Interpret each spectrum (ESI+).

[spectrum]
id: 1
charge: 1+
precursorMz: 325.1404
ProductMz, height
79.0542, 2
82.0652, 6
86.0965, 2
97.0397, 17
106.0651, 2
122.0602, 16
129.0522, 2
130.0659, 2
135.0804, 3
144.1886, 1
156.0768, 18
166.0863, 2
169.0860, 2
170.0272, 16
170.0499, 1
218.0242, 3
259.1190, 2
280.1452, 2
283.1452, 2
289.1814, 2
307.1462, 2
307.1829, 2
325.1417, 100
Tentative composition C18H22NaO4+. Another ion of the same compound would help confirm this. Elutes at 203 s.

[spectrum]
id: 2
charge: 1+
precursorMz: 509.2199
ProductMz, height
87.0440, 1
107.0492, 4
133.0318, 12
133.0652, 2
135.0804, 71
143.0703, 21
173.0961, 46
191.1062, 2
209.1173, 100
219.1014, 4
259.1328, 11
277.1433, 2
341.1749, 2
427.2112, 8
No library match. Candidate ion formulas, none certain: C26H37O8S+ (100% of fragment height). Under C26H37O8S+: fragments: 427.2112 C25H31O6+, 259.1328 C16H19O3+, 209.1173 C12H17O3+, 173.0961 C12H13O+, 143.0703 C7H11O3+, 135.0804 C9H11O+, 133.0318 C5H9O2S+. Elutes at 204 s.

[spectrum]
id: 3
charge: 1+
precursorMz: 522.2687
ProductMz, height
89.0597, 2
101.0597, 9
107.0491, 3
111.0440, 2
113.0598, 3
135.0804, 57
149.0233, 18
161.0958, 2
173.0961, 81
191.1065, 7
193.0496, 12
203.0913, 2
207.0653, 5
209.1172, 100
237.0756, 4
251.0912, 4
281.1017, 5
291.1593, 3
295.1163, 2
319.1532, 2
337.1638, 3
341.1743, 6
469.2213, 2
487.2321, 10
Tentative composition C27H40NO9+. (p = 0.51). Elutes at 209 s.
Fragment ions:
  101.0597 C5H9O2+
  135.0804 C9H11O+
  149.0233 C8H5O3+
  173.0961 C12H13O+
  191.1065 C12H15O2+
  193.0496 C10H9O4+
  207.0653 C11H11O4+
  209.1172 C12H17O3+
  281.1017 C14H17O6+
  341.1743 C21H25O4+
  487.2321 C27H35O8+ loss of H2O + NH3

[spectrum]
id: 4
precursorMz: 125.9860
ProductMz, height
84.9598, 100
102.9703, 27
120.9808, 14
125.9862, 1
Probably not a sample metabolite as such: calcium adduct ion, CaC3H4NO2+. (p = 0.65). Elutes at 211 s.

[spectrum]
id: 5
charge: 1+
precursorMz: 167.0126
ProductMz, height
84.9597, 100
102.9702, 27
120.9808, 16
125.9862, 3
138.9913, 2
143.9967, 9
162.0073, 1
Reads as inorganic or metal-containing ion. (p = 0.80). Elutes at 212 s.

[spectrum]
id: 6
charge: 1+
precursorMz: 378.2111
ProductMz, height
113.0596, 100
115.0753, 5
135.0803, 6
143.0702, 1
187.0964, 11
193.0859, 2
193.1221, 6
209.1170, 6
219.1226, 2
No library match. Candidate ion formulas, none certain: C17H32NO8+ (91% of fragment height). The first would be C17H28O8 as [M+NH4]+. Under C17H32NO8+: assigned ions: 193.1221 C12H17O2+, 187.0964 C9H15O4+, 135.0803 C9H11O+, 115.0753 C6H11O2+, 113.0596 C6H9O2+. Elutes at 216 s.

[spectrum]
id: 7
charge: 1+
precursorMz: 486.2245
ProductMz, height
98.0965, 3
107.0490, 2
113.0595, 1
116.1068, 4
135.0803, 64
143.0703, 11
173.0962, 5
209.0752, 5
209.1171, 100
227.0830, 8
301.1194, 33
Tentative composition C24H37ClNO7+. (p = 0.54). Elutes at 221 s.
Fragment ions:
  135.0803 C9H11O+
  143.0703 C7H11O3+
  173.0962 C12H13O+
  209.1171 C12H17O3+
  227.0830 C12H16ClO2+
  301.1194 C15H22ClO4+

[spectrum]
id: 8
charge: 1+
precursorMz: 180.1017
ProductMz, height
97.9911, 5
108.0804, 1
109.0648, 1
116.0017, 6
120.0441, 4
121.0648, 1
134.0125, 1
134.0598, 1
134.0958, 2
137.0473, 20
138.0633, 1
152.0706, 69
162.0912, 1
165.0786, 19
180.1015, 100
[M+H]+ of C10H13NO2; best candidate, uncertain: ethyl 4-(methylamino)benzoate, CCOC(=O)c1ccc(NC)cc1. Likely class: Benzene and substituted derivatives. (p = 0.54). Elutes at 222 s.
Chance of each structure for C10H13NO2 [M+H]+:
  54% ethyl 4-(methylamino)benzoate, CCOC(=O)c1ccc(NC)cc1
  46% something else
Fragment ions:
  120.0441 C7H6NO+ loss of C3H8O
  137.0473 C7H7NO2+•
  152.0706 C8H10NO2+ loss of C2H4
  165.0786 C9H11NO2+•
  180.1015 C10H14NO2+ precursor

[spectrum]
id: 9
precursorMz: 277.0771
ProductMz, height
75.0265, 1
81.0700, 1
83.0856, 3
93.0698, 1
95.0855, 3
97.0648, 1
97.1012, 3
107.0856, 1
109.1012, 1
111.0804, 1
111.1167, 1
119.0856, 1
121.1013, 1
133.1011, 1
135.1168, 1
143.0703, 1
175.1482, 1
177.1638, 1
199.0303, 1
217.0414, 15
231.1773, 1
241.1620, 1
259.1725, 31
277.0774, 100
Composition C19H14Cl+; not identified further. This scan alone may not settle the call. Elutes at 224 s.

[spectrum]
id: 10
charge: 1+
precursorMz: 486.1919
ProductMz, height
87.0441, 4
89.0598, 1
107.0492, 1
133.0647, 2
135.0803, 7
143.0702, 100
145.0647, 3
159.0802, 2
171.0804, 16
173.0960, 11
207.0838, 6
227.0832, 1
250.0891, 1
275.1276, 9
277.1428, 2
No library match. Candidate ion formulas, none certain: C24H33NNaO6S+ (100% of fragment height). Low-mass fragments fit 143.0702 C7H11O3+, 135.0803 C9H11O+. Elutes at 228 s.

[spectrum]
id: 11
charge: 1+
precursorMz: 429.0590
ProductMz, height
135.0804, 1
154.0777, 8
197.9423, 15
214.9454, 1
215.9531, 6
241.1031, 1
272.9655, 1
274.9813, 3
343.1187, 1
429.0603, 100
Reads as inorganic or metal-containing ion. (p = 0.80). Elutes at 231 s.

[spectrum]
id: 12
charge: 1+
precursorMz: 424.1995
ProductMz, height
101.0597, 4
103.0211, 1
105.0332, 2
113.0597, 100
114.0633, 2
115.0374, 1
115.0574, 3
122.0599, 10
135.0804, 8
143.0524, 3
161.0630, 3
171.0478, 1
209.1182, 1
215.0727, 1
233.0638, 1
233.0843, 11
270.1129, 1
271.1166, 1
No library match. Candidate ion formulas, none certain: C18H34NO8S+ (91% of fragment height). Low-mass fragments fit 135.0804 C9H11O+, 122.0599 C7H8NO+, 113.0597 C6H9O2+. Elutes at 233 s.

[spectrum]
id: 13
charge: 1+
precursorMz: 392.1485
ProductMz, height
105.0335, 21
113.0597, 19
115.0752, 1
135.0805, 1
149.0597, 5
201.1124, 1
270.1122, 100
Tentative composition C23H22NO5+. (p = 0.61). Elutes at 234 s.
Fragment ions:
  105.0335 C7H5O+
  113.0597 C6H9O2+
  149.0597 C9H9O2+
  270.1122 C16H16NO3+

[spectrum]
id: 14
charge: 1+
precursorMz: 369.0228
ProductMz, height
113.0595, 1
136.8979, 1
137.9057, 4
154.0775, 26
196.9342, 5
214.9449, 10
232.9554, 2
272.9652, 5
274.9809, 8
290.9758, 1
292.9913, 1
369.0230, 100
Reads as inorganic or metal-containing ion. (p = 0.80). Elutes at 236 s.

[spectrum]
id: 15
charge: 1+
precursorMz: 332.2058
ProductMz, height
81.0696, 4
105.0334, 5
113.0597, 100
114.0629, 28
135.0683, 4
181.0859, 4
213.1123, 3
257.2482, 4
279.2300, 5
Ion C16H30NO6+, likely [M+NH4]+ of C16H26O6; structure open. This scan alone may not settle the call. (p = 0.92). Elutes at 237 s.
Fragment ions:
  105.0334 C7H5O+
  113.0597 C6H9O2+

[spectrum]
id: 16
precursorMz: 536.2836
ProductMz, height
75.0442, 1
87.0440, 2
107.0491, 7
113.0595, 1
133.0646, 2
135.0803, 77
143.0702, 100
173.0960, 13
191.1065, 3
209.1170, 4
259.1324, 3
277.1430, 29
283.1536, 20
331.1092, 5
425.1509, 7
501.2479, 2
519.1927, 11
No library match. Candidate ion formulas, none certain: C28H42NO9+ (85% of fragment height). The first would be C28H38O9 as [M+NH4]+. Under C28H42NO9+: peaks explained: 283.1536 C15H23O5+, 277.1430 C16H21O4+, 209.1170 C12H17O3+, 173.0960 C12H13O+, 143.0702 C7H11O3+, 135.0803 C9H11O+, 107.0491 C7H7O+. Elutes at 237 s.

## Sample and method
Sample origin: Homo sapiens
Mass spectrometer: Q Exactive
Extract: methanol-water (1:1)
Material: tooth powder
Clinical group: no disease reported
Method: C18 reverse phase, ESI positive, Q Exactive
Study: phase2 1000 teeth
Tags: Teeth, Stains
Repository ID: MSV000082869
